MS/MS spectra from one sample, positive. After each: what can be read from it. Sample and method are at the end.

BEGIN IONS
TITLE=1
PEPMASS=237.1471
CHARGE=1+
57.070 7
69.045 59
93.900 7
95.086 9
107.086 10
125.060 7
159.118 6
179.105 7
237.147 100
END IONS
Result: No formula scored well. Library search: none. Observed at 2.2 min.

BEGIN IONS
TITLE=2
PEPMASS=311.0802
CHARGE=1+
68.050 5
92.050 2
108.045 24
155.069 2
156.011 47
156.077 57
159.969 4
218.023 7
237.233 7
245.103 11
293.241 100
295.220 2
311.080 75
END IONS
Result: The ion is C12H15N4O4S+. Class: Benzene and substituted derivatives. Observed at 2.2 min.
Annotated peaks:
68.050 = C4H6N+
108.045 = C6H6NO+
156.011 = C6H6NO2S+
156.077 = C6H10N3O2+
218.023 = C6H8N3O4S+ (loss of C6H7N)
245.103 = C12H13N4O2+ (loss of H2O2S)
311.080 = precursor

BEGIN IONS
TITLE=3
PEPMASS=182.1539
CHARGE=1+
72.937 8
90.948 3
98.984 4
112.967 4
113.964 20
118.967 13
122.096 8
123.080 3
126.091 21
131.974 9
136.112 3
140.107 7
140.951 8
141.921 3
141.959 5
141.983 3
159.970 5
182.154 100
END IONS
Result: C11H20NO+; most likely C11H19NO as [M+H]+. No structure assigned. Observed at 2.1 min.

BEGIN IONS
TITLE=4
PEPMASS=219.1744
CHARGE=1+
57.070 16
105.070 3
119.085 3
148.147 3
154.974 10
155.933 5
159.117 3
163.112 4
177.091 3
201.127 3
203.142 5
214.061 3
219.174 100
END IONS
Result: C15H23O+; most likely C15H22O as [M+H]+. No structure assigned. Observed at 2.2 min.
Annotated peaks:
57.070 = C4H9+
105.070 = C8H9+
119.085 = C9H11+
159.117 = C12H15+ (loss of C3H8O)
163.112 = C11H15O+ (loss of C4H8)
203.142 = C14H19O+ (loss of CH4)
219.174 = precursor
Structure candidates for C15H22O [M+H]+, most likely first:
0.22 3,5-Di-tert-butylbenzaldehyde, CC(C)(C)c1cc(C=O)cc(C(C)(C)C)c1
0.10 C=C1C=C(C(C)(C)C)C(=O)C(C(C)(C)C)=C1
0.68 none of these

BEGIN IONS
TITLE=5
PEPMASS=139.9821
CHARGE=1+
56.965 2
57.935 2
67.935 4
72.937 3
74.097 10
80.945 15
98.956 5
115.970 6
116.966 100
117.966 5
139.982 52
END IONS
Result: Likely inorganic or metal-containing ion. Observed at 0.9 min.

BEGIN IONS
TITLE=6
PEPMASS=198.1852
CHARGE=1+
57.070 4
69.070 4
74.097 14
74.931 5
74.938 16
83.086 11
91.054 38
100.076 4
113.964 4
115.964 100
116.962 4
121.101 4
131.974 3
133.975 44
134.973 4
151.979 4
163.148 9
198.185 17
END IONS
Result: Tentative composition C12H24NO+. A better scan would help confirm this. Much of the strong signal is not assigned to this ion. Observed at 2.2 min.

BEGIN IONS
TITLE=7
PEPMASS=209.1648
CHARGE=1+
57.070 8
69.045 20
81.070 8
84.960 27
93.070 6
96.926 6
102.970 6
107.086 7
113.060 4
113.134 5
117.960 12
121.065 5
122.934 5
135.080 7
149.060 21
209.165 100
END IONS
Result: The ion is C12H21N2O+. A better scan would help confirm this. Observed at 2.1 min.

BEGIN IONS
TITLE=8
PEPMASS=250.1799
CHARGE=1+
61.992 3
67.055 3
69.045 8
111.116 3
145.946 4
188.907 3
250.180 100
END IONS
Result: Tentative composition C15H24NO2+. Observed at 2.2 min.

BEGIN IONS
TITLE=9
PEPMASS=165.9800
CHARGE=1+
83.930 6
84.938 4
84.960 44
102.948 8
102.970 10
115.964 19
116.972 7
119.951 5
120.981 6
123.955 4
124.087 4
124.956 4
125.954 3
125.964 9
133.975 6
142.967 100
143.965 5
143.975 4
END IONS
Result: Likely inorganic or metal-containing ion. Observed at 2.2 min.

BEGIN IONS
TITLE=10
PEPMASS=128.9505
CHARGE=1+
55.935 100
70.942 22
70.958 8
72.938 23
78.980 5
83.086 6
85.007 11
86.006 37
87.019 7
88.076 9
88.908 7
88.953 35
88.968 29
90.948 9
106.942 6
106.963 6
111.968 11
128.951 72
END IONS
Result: Likely inorganic or metal-containing ion. Observed at 2.1 min.

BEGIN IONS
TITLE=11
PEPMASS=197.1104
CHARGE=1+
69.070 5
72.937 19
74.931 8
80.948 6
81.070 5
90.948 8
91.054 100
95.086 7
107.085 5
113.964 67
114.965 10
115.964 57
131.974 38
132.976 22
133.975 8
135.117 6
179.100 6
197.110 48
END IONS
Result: No formula scored well. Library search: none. Observed at 2.1 min.

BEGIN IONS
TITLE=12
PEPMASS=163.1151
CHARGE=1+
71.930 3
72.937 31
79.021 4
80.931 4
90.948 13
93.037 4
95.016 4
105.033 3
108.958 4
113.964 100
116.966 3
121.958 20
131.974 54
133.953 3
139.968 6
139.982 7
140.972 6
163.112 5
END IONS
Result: Tentative composition C8H19OS+. This spectrum alone may not be enough to confirm it. Much of the strong signal is not assigned to this ion. Observed at 2.2 min.

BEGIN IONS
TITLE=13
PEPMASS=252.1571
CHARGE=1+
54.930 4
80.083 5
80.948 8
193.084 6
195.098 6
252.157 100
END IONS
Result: Tentative composition C12H23NNaO3+. Observed at 2.0 min.

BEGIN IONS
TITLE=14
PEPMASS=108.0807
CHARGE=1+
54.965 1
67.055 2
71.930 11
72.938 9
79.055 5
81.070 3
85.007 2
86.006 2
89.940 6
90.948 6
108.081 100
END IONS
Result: Tentative composition C7H10N+. Observed at 1.8 min.

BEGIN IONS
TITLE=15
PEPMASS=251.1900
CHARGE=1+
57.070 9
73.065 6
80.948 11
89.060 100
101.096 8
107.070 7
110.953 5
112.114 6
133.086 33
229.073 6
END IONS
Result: No formula scored well. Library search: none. Observed at 2.1 min.

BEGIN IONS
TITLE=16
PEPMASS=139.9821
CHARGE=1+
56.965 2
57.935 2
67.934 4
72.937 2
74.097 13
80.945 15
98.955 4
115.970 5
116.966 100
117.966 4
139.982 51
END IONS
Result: Likely inorganic or metal-containing ion. Observed at 0.4 min.

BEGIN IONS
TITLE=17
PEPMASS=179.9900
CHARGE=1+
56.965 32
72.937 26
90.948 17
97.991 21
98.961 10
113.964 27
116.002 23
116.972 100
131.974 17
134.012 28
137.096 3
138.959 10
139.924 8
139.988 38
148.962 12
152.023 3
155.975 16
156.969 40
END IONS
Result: Likely inorganic or metal-containing ion. Observed at 2.2 min.

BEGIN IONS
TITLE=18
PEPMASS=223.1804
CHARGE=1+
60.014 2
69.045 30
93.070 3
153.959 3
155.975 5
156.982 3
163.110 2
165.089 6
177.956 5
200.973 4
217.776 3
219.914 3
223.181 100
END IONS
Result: Tentative composition C13H23N2O+. Observed at 2.1 min.
Annotated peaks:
69.045 = C3H5N2+
93.070 = C7H9+
223.181 = precursor

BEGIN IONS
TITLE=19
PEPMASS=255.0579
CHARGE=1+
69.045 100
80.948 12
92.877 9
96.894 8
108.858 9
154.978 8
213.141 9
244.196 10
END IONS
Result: Ranked ion formulas (unconfirmed): C14H11N2OS+ (32% of fragment height). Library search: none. Observed at 2.1 min.

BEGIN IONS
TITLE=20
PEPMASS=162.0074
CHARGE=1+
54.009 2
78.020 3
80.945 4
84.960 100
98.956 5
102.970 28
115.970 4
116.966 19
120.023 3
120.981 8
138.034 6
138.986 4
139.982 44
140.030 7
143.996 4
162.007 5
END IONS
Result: Likely inorganic or metal-containing ion. Observed at 0.8 min.

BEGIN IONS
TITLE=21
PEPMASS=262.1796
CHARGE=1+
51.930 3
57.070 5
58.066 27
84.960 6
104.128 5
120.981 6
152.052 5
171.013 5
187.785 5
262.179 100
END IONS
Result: Tentative composition C16H24NO2+. Observed at 2.1 min.

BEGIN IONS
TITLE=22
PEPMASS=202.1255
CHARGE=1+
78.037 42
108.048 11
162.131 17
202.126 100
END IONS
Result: Tentative composition C10H20NOS+. Observed at 2.1 min.
Annotated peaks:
78.037 = C2H8NS+
108.048 = C3H10NOS+ (loss of C7H10)
202.126 = precursor

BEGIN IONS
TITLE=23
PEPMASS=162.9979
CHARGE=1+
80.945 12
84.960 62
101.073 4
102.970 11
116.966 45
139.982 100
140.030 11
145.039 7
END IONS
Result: Likely inorganic or metal-containing ion. Observed at 1.3 min.

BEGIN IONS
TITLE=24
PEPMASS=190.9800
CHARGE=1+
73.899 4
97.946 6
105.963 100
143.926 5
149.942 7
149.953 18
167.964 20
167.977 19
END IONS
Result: Likely inorganic or metal-containing ion. Observed at 0.2 min.

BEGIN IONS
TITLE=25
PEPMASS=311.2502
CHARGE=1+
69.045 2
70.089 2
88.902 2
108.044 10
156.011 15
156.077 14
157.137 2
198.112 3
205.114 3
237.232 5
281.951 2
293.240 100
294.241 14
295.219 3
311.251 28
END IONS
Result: Neutral losses: H2O to 293.240. No formula scored well. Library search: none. Observed at 2.1 min.

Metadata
Acquired on: Q Exactive
Study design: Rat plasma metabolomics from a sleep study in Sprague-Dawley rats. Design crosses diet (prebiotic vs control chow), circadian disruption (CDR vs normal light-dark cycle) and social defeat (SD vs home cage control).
Run type: blank
Method: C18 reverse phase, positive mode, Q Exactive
Dataset: ONR Primary - Rat - plasma
Repository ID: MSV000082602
